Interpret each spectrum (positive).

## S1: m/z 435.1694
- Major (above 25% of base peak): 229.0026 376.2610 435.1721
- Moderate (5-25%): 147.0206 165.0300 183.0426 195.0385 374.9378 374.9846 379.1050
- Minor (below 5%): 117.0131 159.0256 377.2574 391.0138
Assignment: Ion formula probably C19H33O7P2+. This scan alone may not settle the call. Retention time: 0.7 min.

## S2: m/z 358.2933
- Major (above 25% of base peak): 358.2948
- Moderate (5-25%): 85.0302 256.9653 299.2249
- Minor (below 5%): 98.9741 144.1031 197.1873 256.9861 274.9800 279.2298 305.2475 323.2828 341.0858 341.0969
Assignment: Ion formula probably C20H40NO4+. This scan alone may not settle the call. Retention time: 0.7 min.

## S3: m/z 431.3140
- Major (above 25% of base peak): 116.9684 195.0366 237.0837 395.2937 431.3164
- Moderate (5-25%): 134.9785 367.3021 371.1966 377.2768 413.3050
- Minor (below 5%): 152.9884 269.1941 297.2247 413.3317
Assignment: Ion formula probably C27H43O4+. Some main peaks are unassigned, so the spectrum may be mixed. Retention time: 0.8 min.

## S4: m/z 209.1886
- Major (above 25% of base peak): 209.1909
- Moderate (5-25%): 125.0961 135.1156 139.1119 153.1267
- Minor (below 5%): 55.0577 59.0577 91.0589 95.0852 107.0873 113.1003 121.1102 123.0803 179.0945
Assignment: Ion formula probably C14H25O+. Retention time: 0.8 min.

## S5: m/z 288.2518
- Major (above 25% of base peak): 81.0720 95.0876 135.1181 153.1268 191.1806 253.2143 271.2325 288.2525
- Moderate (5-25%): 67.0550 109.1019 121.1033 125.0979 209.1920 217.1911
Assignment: Ion formula probably C16H34NO3+. This scan alone may not settle the call. Retention time: 0.8 min.

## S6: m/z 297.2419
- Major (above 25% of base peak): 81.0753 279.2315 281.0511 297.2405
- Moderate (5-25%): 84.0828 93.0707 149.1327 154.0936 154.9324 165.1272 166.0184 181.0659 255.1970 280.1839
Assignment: Precursor loses H2O to 279.2315, C3H6 to 255.1970. By mass alone: 149.1327 C11H17+, 93.0707 C7H9+. No formula scored well. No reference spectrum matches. Retention time: 0.8 min.

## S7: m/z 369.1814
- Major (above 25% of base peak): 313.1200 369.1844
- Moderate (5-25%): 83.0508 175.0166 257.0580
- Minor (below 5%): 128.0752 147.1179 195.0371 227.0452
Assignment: Precursor loses C4H8 to 313.1200. Formula candidates: C19H30O5P+ (score 0.71, explains 84%). If right, neutral C19H29O5P, [M+H]+. Assuming C19H30O5P+: assigned ions: 313.1200 C15H22O5P+, 257.0580 C11H14O5P+, 175.0166 C6H8O4P+, 147.1179 C11H15+. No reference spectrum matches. Retention time: 0.8 min.

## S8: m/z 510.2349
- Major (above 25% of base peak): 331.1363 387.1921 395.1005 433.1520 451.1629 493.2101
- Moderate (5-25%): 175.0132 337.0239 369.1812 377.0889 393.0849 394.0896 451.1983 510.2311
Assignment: Ion C22H42NO8P2+, likely [M+NH4]+ of C22H38O8P2; structure open. This scan alone may not settle the call. Retention time: 0.8 min.
Fragment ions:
- 369.1812: C19H30O5P+ (C3H12NO3P lost)
- 395.1005: C15H25O8P2+ (C7H17N lost)
- 451.1629: C19H33O8P2+ (C3H9N lost)
- 493.2101: C22H39O8P2+ (NH3 lost)

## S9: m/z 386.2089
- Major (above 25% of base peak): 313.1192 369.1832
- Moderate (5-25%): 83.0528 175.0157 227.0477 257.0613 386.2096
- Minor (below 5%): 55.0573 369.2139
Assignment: Ion formula probably C19H33NO5P+. Retention time: 0.9 min.
Fragment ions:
- 175.0157: C6H8O4P+
- 227.0477: C10H12O4P+ (C9H21NO lost)
- 313.1192: C15H22O5P+ (C4H11N lost)
- 369.1832: C19H30O5P+ (NH3 lost)
- 386.2096: C19H33NO5P+ (precursor)

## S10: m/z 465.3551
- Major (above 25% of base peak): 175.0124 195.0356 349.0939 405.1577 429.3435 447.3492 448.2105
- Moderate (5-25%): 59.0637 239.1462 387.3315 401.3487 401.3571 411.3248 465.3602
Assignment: Ion formula probably C28H49O5+. This scan alone may not settle the call. Some main peaks are unassigned, so the spectrum may be mixed. Retention time: 0.9 min.

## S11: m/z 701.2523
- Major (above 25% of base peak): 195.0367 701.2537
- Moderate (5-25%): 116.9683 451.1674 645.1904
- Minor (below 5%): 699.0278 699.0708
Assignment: Precursor loses C4H8 to 645.1904. Formula candidates: C36H40F3N2O7S+ (score 0.75, explains 89%); C42H36F3N4OS+ (score 0.25, explains 89%). If right, neutral C36H39F3N2O7S, [M+H]+. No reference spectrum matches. Retention time: 0.9 min.

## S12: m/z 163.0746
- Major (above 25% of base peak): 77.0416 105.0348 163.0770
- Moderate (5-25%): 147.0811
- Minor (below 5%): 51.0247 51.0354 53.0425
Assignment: Ion formula probably C10H11O2+. This scan alone may not settle the call. Retention time: 0.9 min.

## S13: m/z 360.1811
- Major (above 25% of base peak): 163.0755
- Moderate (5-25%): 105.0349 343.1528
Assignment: Tentatively Di(propylene glycol) dibenzoate, CC(COCC(C)OC(=O)c1ccccc1)OC(=O)c1ccccc1 or a related isomer (C20H22O5, [M+NH4]+). Retention time: 1.0 min.
Ranked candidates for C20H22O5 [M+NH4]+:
- Di(propylene glycol) dibenzoate, CC(COCC(C)OC(=O)c1ccccc1)OC(=O)c1ccccc1, p=40%
- 3-(3-benzoyloxypropoxy)propyl benzoate, O=C(OCCCOCCCOC(=O)c1ccccc1)c1ccccc1, p=8%
- 2-(2-benzoyloxypropoxy)propyl benzoate, CC(COC(=O)c1ccccc1)OCC(C)OC(=O)c1ccccc1, p=4%
- 2-(1-benzoyloxypropan-2-yloxy)propyl benzoate, CC(COC(=O)c1ccccc1)OC(C)COC(=O)c1ccccc1, p=3%
- other, p=45%
Fragment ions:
- 163.0755: C10H11O2+ (C10H15NO3 lost)
- 343.1528: C20H23O5+ (NH3 lost)

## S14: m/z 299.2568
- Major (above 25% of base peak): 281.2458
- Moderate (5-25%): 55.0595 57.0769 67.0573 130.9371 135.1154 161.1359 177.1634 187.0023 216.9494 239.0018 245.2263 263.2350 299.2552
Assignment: Composition C18H35O3+; not identified further. This scan alone may not settle the call. Retention time: 1.0 min.

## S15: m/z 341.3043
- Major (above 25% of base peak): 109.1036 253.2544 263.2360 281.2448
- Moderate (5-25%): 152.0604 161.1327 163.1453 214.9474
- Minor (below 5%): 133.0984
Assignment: Ion formula probably C21H41O3+. This scan alone may not settle the call. Retention time: 1.0 min.

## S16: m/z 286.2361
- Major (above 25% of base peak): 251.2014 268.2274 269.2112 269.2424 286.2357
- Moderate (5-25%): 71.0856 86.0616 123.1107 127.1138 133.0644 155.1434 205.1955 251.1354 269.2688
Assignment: Ion formula probably C16H32NO3+. Retention time: 1.0 min.
Fragment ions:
- 71.0856: C5H11+
- 133.0644: C9H9O+ (C7H23NO2 lost)
- 155.1434: C10H19O+ (C6H13NO2 lost)
- 205.1955: C15H25+ (CH7NO3 lost)
- 251.2014: C16H27O2+ (H2O + NH3 lost)
- 268.2274: C16H30NO2+ (H2O lost)
- 269.2112: C16H29O3+ (NH3 lost)
- 286.2357: C16H32NO3+ (precursor)

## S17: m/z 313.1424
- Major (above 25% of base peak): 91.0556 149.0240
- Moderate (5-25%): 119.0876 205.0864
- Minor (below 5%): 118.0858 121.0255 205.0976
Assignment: [M+H]+ of C19H20O4; probably Benzyl butyl phthalate, CCCCOC(=O)c1ccccc1C(=O)OCc1ccccc1 or a near isomer. This scan alone may not settle the call. Retention time: 1.0 min.
Ranked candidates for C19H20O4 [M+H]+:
- Benzyl butyl phthalate, CCCCOC(=O)c1ccccc1C(=O)OCc1ccccc1, p=80%
- other, p=20%
Fragment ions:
- 149.0240: C8H5O3+ (C11H16O lost)
- 205.0864: C12H13O3+ (C7H8O lost)

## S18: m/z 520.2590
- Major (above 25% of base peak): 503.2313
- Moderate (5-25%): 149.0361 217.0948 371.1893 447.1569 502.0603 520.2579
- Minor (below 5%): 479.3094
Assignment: Formula candidates: C28H39KN3O4+ (score 0.87, explains 81%). If right, neutral C28H39N3O4, [M+K]+. Assuming C28H39KN3O4+: fragment formulas: 503.2313 C28H36KN2O4+, 371.1893 C23H28KN2+, 217.0948 C7H18KN2O3+, 149.0361 C7H10KO+. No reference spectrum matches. Retention time: 1.1 min.

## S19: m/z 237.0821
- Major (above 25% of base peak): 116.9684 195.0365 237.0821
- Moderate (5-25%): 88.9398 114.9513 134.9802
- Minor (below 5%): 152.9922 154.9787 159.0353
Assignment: Reads as calcium adduct ion (CaC8H21O3S+). Retention time: 1.1 min.

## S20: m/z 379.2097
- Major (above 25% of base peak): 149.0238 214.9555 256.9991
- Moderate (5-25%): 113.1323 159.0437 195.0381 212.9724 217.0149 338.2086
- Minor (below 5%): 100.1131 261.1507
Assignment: Ion C21H31O6+, likely [M+H]+ of C21H30O6; structure open. This scan alone may not settle the call. Retention time: 1.1 min.
Fragment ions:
- 113.1323: C8H17+
- 149.0238: C8H5O3+
- 159.0437: C10H7O2+
- 338.2086: C19H30O5+•

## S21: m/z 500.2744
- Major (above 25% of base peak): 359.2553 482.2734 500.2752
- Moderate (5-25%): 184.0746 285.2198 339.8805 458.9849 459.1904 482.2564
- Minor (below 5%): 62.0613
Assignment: Composition C25H43NO7P+; not identified further. This scan alone may not settle the call. Retention time: 1.1 min.

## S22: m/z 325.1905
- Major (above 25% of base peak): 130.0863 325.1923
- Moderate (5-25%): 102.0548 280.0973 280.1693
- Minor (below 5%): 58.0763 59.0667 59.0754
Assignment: Formula candidates: C20H25N2O2+ (score 0.86, explains 65%). Assuming C20H25N2O2+: fragments: 280.1693 C19H22NO+, 130.0863 C6H12NO2+, 102.0548 C4H8NO2+. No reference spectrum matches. Retention time: 1.1 min.

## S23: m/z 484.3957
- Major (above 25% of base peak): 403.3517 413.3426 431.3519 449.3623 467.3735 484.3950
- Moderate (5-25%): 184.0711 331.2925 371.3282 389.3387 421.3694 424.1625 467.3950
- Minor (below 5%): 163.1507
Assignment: Ion formula probably C28H54NO5+. Retention time: 1.1 min.
Fragment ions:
- 413.3426: C28H45O2+ (H9NO3 lost)
- 421.3694: C27H49O3+ (CH5NO2 lost)
- 431.3519: C28H47O3+ (2 H2O + NH3 lost)
- 449.3623: C28H49O4+ (H2O + NH3 lost)
- 467.3735: C28H51O5+ (NH3 lost)
- 484.3950: C28H54NO5+ (precursor)

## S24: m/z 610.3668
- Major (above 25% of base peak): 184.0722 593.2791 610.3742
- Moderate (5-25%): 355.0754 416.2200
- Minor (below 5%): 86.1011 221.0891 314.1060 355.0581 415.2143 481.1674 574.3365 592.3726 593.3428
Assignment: Ion formula probably C29H57NO10P+. This scan alone may not settle the call. Retention time: 1.2 min.
Fragment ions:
- 184.0722: C9H12O4+•
- 593.3428: C29H54O10P+ (NH3 lost)
- 610.3742: C29H57NO10P+ (precursor)

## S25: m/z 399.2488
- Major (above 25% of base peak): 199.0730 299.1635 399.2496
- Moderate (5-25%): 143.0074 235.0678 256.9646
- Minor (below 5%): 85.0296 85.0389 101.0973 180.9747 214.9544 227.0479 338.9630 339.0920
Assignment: [M+H]+ of C18H39O7P; probably Tri(butoxyethyl)phosphate, CCCCOCCOP(=O)(OCCOCCCC)OCCOCCCC or a near isomer. Likely class: Organic phosphoric acids and derivatives. Retention time: 1.2 min.
Ranked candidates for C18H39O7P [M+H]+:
- Tri(butoxyethyl)phosphate, CCCCOCCOP(=O)(OCCOCCCC)OCCOCCCC, p=46%
- tris[1-(2-methylpropoxy)ethyl] phosphate, CC(C)COC(C)OP(=O)(OC(C)OCC(C)C)OC(C)OCC(C)C, p=5%
- tris(1-propoxypropyl) phosphate, CCCOC(CC)OP(=O)(OC(CC)OCCC)OC(CC)OCCC, p=3%
- other, p=46%
Fragment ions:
- 199.0730: C6H16O5P+
- 299.1635: C12H28O6P+ (C6H12O lost)
- 399.2496: C18H40O7P+ (precursor)

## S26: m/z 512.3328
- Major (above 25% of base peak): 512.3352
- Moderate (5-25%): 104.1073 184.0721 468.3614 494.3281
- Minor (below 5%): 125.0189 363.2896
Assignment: Ion formula probably C24H51NO8P+. This scan alone may not settle the call. Retention time: 1.2 min.

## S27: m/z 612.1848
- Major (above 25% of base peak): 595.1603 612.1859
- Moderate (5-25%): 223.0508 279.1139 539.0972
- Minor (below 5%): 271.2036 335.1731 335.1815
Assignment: Precursor loses NH3 to 595.1603. Formula candidates: C22H34N3O17+ (score 0.59, explains 95%). Assuming C22H34N3O17+: fragment formulas: 595.1603 C22H31N2O17+, 539.0972 C18H23N2O17+, 279.1139 C17H15N2O2+, 223.0508 C13H7N2O2+. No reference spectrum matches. Retention time: 1.2 min.

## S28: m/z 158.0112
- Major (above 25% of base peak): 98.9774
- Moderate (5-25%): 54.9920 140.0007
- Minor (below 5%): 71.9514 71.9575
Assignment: Reads as inorganic or metal-containing ion. Retention time: 1.2 min.

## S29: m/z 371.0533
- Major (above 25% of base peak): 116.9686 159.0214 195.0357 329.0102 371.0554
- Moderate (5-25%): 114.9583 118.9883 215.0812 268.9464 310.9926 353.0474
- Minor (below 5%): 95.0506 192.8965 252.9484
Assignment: Reads as metal adduct ion. Retention time: 1.2 min.

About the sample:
Species: Homo sapiens
Sample metadata: material: plasma; method: QTOF positive mode
Title: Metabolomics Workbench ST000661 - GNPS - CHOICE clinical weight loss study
